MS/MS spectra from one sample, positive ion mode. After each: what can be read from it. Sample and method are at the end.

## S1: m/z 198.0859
70.0655 12 C4H8N+
82.0653 4 C5H8N+
84.0446 6 C4H6NO+
84.0810 11 C5H10N+
86.0966 59 C5H12N+
109.0763 6 C6H9N2+ (H4NNaO3 lost)
110.0716 14 C5H8N3+ (CH5NaO3 lost)
129.1025 4 C6H13N2O+ (NNaO2 lost)
136.0874 11
138.0528 14 C5H9NNaO2+ (CH4N2O lost)
139.0160 5
152.0709 8
152.0818 4
153.0637 15 C5H10N2NaO2+ (CH3NO lost)
155.0794 6 C5H12N2NaO2+ (HNCO lost)
156.0767 5 C6H10N3O2+ (H3NaO lost)
157.0722 39
171.0877 7
181.0724 100
182.0757 4
182.1181 25
198.0860 23 precursor
-> Best ion formula, uncertain: C6H13N3NaO3+. This scan alone may not settle the call. Estimated probability 0.74. Retention 0.3 min.

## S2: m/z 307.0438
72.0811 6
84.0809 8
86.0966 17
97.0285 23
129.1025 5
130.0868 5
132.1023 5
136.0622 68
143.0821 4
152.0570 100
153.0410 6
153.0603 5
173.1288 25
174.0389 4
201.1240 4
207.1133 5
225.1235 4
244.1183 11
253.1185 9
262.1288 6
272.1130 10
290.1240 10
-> Best ion formula, uncertain: C10H12KN4O5+. This ion alone may not settle the call. Retention 0.4 min.

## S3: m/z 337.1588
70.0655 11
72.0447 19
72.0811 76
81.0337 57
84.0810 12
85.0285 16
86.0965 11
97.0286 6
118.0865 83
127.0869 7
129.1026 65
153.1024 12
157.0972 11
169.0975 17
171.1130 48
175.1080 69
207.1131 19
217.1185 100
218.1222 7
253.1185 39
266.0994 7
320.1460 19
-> Fragments with one fitting formula: 171.1130 C8H15N2O2+, 169.0975 C8H13N2O2+, 157.0972 C7H13N2O2+, 153.1024 C8H13N2O+, 129.1026 C6H13N2O+, 127.0869 C6H11N2O+, 118.0865 C5H12NO2+, 97.0286 C5H5O2+, 86.0965 C5H12N+, 85.0285 C4H5O2+, 84.0810 C5H10N+, 81.0337 C5H5O+, 72.0811 C4H10N+, 72.0447 C3H6NO+, 70.0655 C4H8N+. Retention 0.4 min.

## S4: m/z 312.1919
70.0655 96 C4H8N+
72.0811 5 C4H10N+
84.0810 4 C5H10N+
86.0965 4 C5H12N+
110.0714 3
116.0708 37 C5H10NO2+
156.0770 6 C6H10N3O2+
169.1337 100 C9H17N2O+
170.1373 13
197.1290 49 C10H17N2O2+
198.1329 5
199.0691 4
215.1394 4 C10H19N2O3+ (C5H7NO lost)
248.9008 4
312.1909 4 precursor
-> Tentatively Pro-Val-Pro, CC(C)C(NC(=O)C1CCCN1)C(=O)N1CCCC1C(=O)O or a related isomer (C15H25N3O4, [M+H]+). Estimated probability 0.61. Retention 0.8 min.
Possible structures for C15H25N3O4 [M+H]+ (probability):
Pro-Val-Pro, CC(C)C(NC(=O)C1CCCN1)C(=O)N1CCCC1C(=O)O (61%)
Val-pro-pro, CC(C)C(N)C(=O)N1CCCC1C(=O)N1CCCC1C(=O)O (6%)
other (33%)

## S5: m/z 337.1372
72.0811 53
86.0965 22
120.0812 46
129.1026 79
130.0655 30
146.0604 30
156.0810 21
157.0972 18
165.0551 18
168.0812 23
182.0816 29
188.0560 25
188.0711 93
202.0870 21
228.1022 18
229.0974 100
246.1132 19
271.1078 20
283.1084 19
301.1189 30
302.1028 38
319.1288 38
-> Fragments with one fitting formula: 157.0972 C7H13N2O2+, 156.0810 C11H10N+, 130.0655 C9H8N+, 129.1026 C6H13N2O+, 120.0812 C8H10N+, 86.0965 C5H12N+, 72.0811 C4H10N+. Ranked ion formulas (unconfirmed): C14H22N2NaO6+ 0.41. Retention 1.1 min.

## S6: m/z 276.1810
60.0813 13 C3H10N+
69.0703 9 C5H9+
84.0446 31 C4H6NO+
84.0811 5 C5H10N+
85.0286 100 C4H5O2+
86.0319 7
91.8896 8
103.0391 5 C4H7O3+
115.0756 11 C6H11O2+
120.0811 63 C8H10N+
121.0846 7
132.0812 5 C9H10N+
144.0811 11 C10H10N+
145.0499 14 C6H9O4+
159.0918 21
166.0867 35
170.0602 4
217.1077 7 C10H17O5+ (C3H9N lost)
231.1133 23
253.8814 6
259.1080 15
276.1810 78 precursor
-> Tentatively the lipid CAR 6:0;O (C13H25NO5, [M+H]+). Estimated probability 0.65. Retention 1.2 min.

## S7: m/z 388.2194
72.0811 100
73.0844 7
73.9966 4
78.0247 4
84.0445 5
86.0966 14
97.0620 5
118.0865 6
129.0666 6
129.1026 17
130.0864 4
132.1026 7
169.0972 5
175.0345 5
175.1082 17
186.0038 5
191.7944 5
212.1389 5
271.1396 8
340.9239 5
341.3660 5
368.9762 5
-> Fragments with one fitting formula: 132.1026 C6H14NO2+, 129.1026 C6H13N2O+, 129.0666 C5H9N2O2+, 118.0865 C5H12NO2+, 86.0966 C5H12N+, 84.0445 C4H6NO+, 72.0811 C4H10N+. Ranked ion formulas (unconfirmed): C16H30N5O6+ 0.28. Retention 1.5 min.

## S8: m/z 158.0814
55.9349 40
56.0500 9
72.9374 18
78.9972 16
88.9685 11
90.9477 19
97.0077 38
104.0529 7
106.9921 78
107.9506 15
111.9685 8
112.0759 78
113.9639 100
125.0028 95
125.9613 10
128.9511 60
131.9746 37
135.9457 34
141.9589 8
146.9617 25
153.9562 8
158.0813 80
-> The ion is C7H12NO3+. Possibly formed in the source. Much of the strong signal is not assigned to this ion. Retention 2.1 min.

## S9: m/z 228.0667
55.0549 7 C4H7+
57.0706 6 C4H9+
70.0655 100 C4H8N+
72.0812 15 C4H10N+
84.0812 6 C5H10N+
86.0966 59 C5H12N+
95.0856 10 C7H11+
100.1122 97 C6H14N+
107.0858 7 C8H11+
113.9641 11
116.0708 62 C5H10NO2+
121.1017 6
151.0760 7
163.9409 15
175.1126 7
181.0977 8
183.1132 7
201.1249 9
209.1657 21
211.0875 20
212.0387 8
228.0668 99 precursor
-> Likely N-propanoyl-methionine, CCC(=O)NC(CCSC)C(=O)O (C8H15NO3S, [M+Na]+). Likely class: Carboxylic acids and derivatives. This ion alone may not settle the call. Estimated probability 0.71. Retention 2.1 min.

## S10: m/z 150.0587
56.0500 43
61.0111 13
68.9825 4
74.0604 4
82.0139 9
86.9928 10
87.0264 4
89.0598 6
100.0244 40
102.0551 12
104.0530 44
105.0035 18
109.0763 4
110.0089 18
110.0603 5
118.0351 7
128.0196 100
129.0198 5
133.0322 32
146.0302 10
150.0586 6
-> The ion is C5H12NO2S+. Possibly formed in the source. Much of the strong signal is not assigned to this ion. Retention 2.1 min.

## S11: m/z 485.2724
70.0655 49 C4H8N+
72.0811 45 C4H10N+
74.0604 5 C3H8NO+
84.0810 5 C5H10N+
86.0967 8 C5H12N+
116.0708 4
129.1025 95 C6H13N2O+
130.1062 7
157.0973 28 C7H13N2O2+
161.0921 3
163.0395 4 C9H7O3+
173.0925 100 C7H13N2O3+
174.0959 6
183.1498 5 C10H19N2O+
211.1449 4 C11H19N2O2+
214.1189 39 C9H16N3O3+
229.1550 5 C11H21N2O3+
267.1818 5 C13H23N4O2+
285.1922 40 C13H25N4O3+
286.1962 3
313.1874 22 C14H25N4O4+
314.1910 4
-> C21H37N6O7+; most likely C21H36N6O7 as [M+H]+. No structure assigned. Estimated probability 0.88. Retention 2.1 min.
Possible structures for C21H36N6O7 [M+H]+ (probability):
CC(C)C(NC(=O)CN)C(=O)NCC(=O)NC(C(=O)N1CCCC1C(=O)NCC(=O)O)C(C)C (in silico) (19%)
other (81%)

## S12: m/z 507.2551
54.9789 6 NaO2+
70.0655 42 C4H8N+
72.0811 17 C4H10N+
84.0446 6 C4H6NO+
84.0809 18 C5H10N+
86.0966 27 C5H12N+
91.8908 6
110.0717 6 C5H8N3+
116.0707 14 C5H10NO2+
136.0761 9 C8H10NO+
143.1181 11 C7H15N2O+
201.1241 9 C9H17N2O3+
213.1242 14 C10H17N2O3+
232.1287 7
351.1646 26 C14H24N4NaO5+
357.2890 7
404.2263 13 C18H31N5NaO4+
408.1854 69 C16H27N5NaO6+ (C5H9NO lost)
409.1879 14
457.9557 7
504.7429 6
507.2553 100 precursor
-> C21H36N6NaO7+; most likely C21H36N6O7 as [M+Na]+. No structure assigned. This ion alone may not settle the call. Estimated probability 0.75. Retention 2.2 min.

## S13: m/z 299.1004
70.0655 30 C4H8N+
72.0811 16 C4H10N+
84.0811 11 C5H10N+
85.0285 10 C4H5O2+
86.0966 100 C5H12N+
89.0599 23
110.0715 10
116.0709 28 C5H10NO2+
120.0811 36 C8H10N+
121.0845 12
129.1025 11 C6H13N2O+
130.0867 30 C6H12NO2+
132.1025 14
133.0865 11
141.0663 7 C6H9N2O2+
156.1386 12
157.1341 14
169.0612 12 C7H9N2O3+
187.1080 22
187.1451 9
283.1756 13
299.1002 44 precursor
-> C14H16N2NaO4+; most likely C14H16N2O4 as [M+Na]+. No structure assigned. Likely class: Carboxylic acids and derivatives. This ion alone may not settle the call. Estimated probability 0.80. Retention 2.2 min.

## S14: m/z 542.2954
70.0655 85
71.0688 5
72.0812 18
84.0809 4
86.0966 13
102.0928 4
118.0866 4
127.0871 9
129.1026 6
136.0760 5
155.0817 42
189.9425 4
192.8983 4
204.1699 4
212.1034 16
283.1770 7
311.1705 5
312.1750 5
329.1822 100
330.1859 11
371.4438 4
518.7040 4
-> Fragments with one fitting formula: 155.0817 C7H11N2O2+, 129.1026 C6H13N2O+, 127.0871 C6H11N2O+, 86.0966 C5H12N+, 72.0812 C4H10N+, 70.0655 C4H8N+. Retention 2.2 min.

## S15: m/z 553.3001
70.0655 100 C4H8N+
84.0810 14 C5H10N+
86.0602 22 C4H8NO+
86.0966 32 C5H12N+
91.8892 8
116.0709 14 C5H10NO2+
127.0870 13 C6H11N2O+
129.1025 10 C6H13N2O+
143.0819 14 C6H11N2O2+
155.0816 21 C7H11N2O2+
171.0767 64 C7H11N2O3+
173.0924 28 C7H13N2O3+
183.1497 79 C10H19N2O+
184.1534 11
211.1449 13 C11H19N2O2+
247.1113 9 C18H15O+
268.1295 18 C12H18N3O4+
353.2187 20
381.2135 13 C18H29N4O5+
383.2290 12 C18H31N4O5+
438.2342 14 C20H32N5O6+
553.3002 12 precursor
-> C25H41N6O8+; most likely C25H40N6O8 as [M+H]+. No structure assigned. Estimated probability 0.86. Retention 2.3 min.

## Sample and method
Species: Homo sapiens
Instrument: Q Exactive
Study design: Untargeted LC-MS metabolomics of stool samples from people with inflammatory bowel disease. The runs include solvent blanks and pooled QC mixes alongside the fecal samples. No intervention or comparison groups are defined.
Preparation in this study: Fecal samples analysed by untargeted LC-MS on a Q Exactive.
Material: feces
Clinical group: inflammatory bowel disease
Project: IBD Stool Samples Metabolomics
